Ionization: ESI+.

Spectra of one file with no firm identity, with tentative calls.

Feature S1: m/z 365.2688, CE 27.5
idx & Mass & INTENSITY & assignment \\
1 & 69.071 & 71.3 & C5H9+ \\
2 & 81.071 & 26.0 & C6H9+ \\
3 & 93.070 & 29.1 & C7H9+ \\
4 & 97.065 & 27.9 & C6H9O+ \\
5 & 107.086 & 30.3 & C8H11+ \\
6 & 135.081 & 27.9 & C9H11O+ \\
7 & 135.117 & 55.7 & C10H15+ \\
8 & 153.127 & 35.5 & C10H17O+ \\
9 & 217.143 & 33.0 & C11H21O4+ \\
10 & 347.258 & 100.0 & C22H35O3+ (H2O lost) \\
What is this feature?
Likely formula C22H36O4 ([M+H]+, ion C22H37O4+).

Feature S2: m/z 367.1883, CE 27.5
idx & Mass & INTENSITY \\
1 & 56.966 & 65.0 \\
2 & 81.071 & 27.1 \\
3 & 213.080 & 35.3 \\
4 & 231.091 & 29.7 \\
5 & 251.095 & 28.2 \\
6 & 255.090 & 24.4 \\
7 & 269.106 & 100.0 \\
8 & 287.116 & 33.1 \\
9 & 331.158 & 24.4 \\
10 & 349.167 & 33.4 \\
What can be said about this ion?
Reads as metal adduct ion.

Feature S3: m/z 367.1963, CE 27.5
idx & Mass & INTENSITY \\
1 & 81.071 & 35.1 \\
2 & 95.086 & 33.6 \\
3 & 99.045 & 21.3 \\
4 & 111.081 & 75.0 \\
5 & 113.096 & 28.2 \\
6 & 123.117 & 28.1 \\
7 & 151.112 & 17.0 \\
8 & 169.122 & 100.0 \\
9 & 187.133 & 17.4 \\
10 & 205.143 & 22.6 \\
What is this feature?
Losses from the precursor: C6H10O5 to 205.143, C6H12O6 to 187.133. Fragments with one fitting formula: 169.122 C10H17O2+, 151.112 C10H15O+, 123.117 C9H15+, 113.096 C7H13O+, 111.081 C7H11O+, 99.045 C5H7O2+, 95.086 C7H11+. No confident formula. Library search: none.

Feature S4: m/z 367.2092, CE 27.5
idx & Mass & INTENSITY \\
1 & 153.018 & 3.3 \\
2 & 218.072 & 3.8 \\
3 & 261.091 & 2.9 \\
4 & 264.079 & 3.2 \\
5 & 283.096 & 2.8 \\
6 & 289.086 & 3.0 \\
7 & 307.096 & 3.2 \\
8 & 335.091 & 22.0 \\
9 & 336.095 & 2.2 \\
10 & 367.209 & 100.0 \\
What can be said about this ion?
No confident formula. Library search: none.

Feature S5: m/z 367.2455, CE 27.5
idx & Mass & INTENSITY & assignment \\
1 & 67.055 & 0.5 & C5H7+ \\
2 & 81.070 & 0.6 & C6H9+ \\
3 & 91.055 & 0.7 & C7H7+ \\
4 & 93.070 & 0.8 & C7H9+ \\
5 & 105.071 & 0.8 & C8H9+ \\
6 & 111.045 & 0.6 & C6H7O2+ \\
7 & 195.099 & 0.8 & C9H16NaO3+ \\
8 & 275.202 & 0.8 & C18H27O2+ (CH9NaO3 lost) \\
9 & 349.236 & 1.0 & C19H34NaO4+ (H2O lost) \\
10 & 367.245 & 100.0 & C19H36NaO5+ (precursor) \\
Identity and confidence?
Likely formula C19H36O5 ([M+Na]+, ion C19H36NaO5+). Class: Fatty Acyls.
Chance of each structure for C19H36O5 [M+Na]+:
- bempedoic acid, CC(C)(CCCCCC(O)CCCCCC(C)(C)C(=O)O)C(=O)O 30%
- 9,13-dihydroxy-10-methoxyoctadec-11-enoic acid, CCCCCC(O)C=CC(OC)C(O)CCCCCCCC(=O)O 7%
- other 63%

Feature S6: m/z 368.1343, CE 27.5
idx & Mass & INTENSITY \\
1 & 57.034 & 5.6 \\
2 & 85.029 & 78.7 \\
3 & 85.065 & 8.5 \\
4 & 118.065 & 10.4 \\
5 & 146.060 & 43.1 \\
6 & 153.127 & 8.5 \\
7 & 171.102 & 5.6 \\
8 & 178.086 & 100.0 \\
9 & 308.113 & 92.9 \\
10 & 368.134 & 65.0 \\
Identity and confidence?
Losses from the precursor: C2H4O2 to 308.113. Formula candidates: C17H22NO8+ 0.84. Under C17H22NO8+: assigned ions: 308.113 C15H18NO6+, 178.086 C10H12NO2+, 171.102 C9H15O3+, 153.127 C10H17O+, 85.065 C5H9O+, 85.029 C4H5O2+, 57.034 C3H5O+. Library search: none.

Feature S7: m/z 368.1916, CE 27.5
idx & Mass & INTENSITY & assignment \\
1 & 85.029 & 54.8 & C4H5O2+ \\
2 & 93.070 & 61.1 & C7H9+ \\
3 & 95.086 & 84.6 & C7H11+ \\
4 & 107.086 & 56.1 & C8H11+ \\
5 & 129.055 & 79.0 & C6H9O3+ \\
6 & 153.091 & 52.3 & C9H13O2+ \\
7 & 171.102 & 100.0 & C9H15O3+ \\
8 & 171.138 & 43.3 & C10H19O2+ \\
9 & 189.112 & 49.3 & C9H17O4+ \\
10 & 292.191 & 50.1 &  \\
Annotation?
Ion formula probably C15H30NO9+.

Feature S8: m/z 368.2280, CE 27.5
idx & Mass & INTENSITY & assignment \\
1 & 81.071 & 6.9 & C6H9+ \\
2 & 85.065 & 100.0 & C5H9O+ \\
3 & 93.070 & 11.4 & C7H9+ \\
4 & 97.065 & 19.2 & C6H9O+ \\
5 & 107.086 & 7.8 & C8H11+ \\
6 & 135.117 & 9.3 & C10H15+ \\
7 & 153.127 & 36.2 & C10H17O+ \\
8 & 171.102 & 6.1 & C9H15O3+ \\
9 & 171.138 & 7.2 & C10H19O2+ \\
10 & 177.055 & 5.9 & C10H9O3+ \\
What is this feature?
Ion formula probably C16H34NO8+.

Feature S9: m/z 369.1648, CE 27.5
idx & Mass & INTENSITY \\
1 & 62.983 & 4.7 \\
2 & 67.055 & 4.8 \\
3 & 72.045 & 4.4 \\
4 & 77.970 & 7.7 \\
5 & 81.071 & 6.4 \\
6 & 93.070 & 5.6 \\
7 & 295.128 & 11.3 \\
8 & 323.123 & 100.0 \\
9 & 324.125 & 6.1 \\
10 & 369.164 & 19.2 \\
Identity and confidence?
Losses from the precursor: C2H6O to 323.123. Fragments with one fitting formula: 93.070 C7H9+. No confident formula. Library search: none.

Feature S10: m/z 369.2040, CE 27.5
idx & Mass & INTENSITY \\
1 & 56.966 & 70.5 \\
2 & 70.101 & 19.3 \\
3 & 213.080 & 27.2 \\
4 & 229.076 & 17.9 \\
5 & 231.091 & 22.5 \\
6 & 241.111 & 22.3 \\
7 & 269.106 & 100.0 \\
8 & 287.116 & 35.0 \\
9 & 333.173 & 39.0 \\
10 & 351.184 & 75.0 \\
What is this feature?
Reads as metal adduct ion.

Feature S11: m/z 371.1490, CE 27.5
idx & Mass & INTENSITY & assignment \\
1 & 249.091 & 18.7 & C17H13O2+ \\
2 & 252.078 & 14.9 & C16H12O3+• \\
3 & 265.086 & 23.9 & C17H13O3+ \\
4 & 266.093 & 16.8 & C17H14O3+• \\
5 & 280.073 & 15.7 & C17H12O4+• \\
6 & 293.117 & 15.7 & C19H17O3+ (C2H6O3 lost) \\
7 & 296.104 & 13.1 & C18H16O4+• \\
8 & 311.127 & 12.8 &  \\
9 & 339.123 & 100.0 & C20H19O5+ (CH4O lost) \\
10 & 371.149 & 47.3 & C21H23O6+ (precursor) \\
What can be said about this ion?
Likely formula C21H22O6 ([M+H]+, ion C21H23O6+).

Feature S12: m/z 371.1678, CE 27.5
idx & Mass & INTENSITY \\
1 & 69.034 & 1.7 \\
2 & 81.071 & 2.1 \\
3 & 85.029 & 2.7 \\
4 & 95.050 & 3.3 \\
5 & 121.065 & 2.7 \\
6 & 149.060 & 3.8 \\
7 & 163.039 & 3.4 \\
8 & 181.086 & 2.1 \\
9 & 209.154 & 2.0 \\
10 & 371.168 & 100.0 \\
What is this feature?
Fragments with one fitting formula: 121.065 C8H9O+, 95.050 C6H7O+, 85.029 C4H5O2+. No confident formula. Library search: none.

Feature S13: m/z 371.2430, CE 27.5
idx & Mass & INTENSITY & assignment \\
1 & 81.071 & 73.4 & C6H9+ \\
2 & 93.071 & 56.2 & C7H9+ \\
3 & 105.070 & 51.0 & C8H9+ \\
4 & 107.086 & 67.0 & C8H11+ \\
5 & 119.086 & 54.0 & C9H11+ \\
6 & 137.060 & 72.6 & C8H9O2+ \\
7 & 143.107 & 54.3 & C8H15O2+ \\
8 & 167.071 & 59.8 & C9H11O3+ \\
9 & 217.086 & 51.9 &  \\
10 & 339.123 & 100.0 &  \\
What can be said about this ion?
Ion formula probably C20H35O6+.

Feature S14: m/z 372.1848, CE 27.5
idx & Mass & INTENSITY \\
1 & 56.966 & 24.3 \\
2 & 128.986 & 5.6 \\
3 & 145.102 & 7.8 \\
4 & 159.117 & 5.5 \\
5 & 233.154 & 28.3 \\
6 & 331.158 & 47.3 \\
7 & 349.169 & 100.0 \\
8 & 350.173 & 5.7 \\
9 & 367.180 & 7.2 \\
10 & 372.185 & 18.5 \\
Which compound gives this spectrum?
Fragments with one fitting formula: 159.117 C12H15+, 145.102 C11H13+. No confident formula. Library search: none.

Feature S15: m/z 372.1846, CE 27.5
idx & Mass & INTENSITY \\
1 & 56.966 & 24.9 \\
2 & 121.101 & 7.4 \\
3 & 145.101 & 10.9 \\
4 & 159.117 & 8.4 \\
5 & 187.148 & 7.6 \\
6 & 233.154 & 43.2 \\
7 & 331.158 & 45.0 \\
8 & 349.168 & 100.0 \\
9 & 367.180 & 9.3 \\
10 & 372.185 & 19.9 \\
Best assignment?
Fragments with one fitting formula: 159.117 C12H15+, 145.101 C11H13+, 121.101 C9H13+. No confident formula. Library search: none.
